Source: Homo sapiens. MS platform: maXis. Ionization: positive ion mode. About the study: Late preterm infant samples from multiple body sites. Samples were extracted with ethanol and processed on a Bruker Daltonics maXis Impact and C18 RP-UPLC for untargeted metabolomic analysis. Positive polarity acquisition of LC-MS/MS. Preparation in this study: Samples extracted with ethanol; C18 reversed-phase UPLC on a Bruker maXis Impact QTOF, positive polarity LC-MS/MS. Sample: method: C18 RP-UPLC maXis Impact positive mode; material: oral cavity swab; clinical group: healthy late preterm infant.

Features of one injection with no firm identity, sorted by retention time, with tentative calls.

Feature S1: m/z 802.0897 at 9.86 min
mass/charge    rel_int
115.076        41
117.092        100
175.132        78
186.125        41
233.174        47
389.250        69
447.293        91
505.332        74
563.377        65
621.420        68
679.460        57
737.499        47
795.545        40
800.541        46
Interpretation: Fragments with one fitting formula: 117.092 C6H13O2+, 115.076 C6H11O2+.

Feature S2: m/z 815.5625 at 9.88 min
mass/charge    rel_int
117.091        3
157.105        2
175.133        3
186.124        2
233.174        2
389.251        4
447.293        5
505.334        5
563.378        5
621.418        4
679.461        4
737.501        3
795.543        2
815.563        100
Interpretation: Fragments with one fitting formula: 117.091 C6H13O2+.

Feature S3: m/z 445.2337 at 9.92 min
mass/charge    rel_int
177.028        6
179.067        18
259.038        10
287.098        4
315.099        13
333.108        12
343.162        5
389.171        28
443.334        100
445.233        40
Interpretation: Tentative composition C20H39NaO7P+.

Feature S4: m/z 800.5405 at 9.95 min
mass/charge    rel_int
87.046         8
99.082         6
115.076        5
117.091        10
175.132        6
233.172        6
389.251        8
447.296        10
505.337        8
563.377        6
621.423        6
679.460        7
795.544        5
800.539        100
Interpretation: Fragments with one fitting formula: 117.091 C6H13O2+, 115.076 C6H11O2+.

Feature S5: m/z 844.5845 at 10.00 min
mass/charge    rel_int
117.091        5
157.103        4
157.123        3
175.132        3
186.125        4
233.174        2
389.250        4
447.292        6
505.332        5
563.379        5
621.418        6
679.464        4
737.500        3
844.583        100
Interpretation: Fragments with one fitting formula: 117.091 C6H13O2+.

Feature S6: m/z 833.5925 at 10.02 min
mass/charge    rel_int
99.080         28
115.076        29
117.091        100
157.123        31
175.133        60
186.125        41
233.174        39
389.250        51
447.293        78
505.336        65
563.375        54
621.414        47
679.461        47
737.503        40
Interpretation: Fragments with one fitting formula: 117.091 C6H13O2+, 115.076 C6H11O2+.

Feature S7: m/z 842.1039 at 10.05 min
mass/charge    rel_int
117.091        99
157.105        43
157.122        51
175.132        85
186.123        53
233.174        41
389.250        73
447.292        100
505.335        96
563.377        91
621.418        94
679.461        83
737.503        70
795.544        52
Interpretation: Fragments with one fitting formula: 117.091 C6H13O2+.

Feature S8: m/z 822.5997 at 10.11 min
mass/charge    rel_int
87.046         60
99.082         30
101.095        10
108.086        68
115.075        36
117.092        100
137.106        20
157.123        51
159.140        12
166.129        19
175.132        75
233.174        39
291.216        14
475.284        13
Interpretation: Fragments with one fitting formula: 157.123 C9H17O2+, 117.092 C6H13O2+.
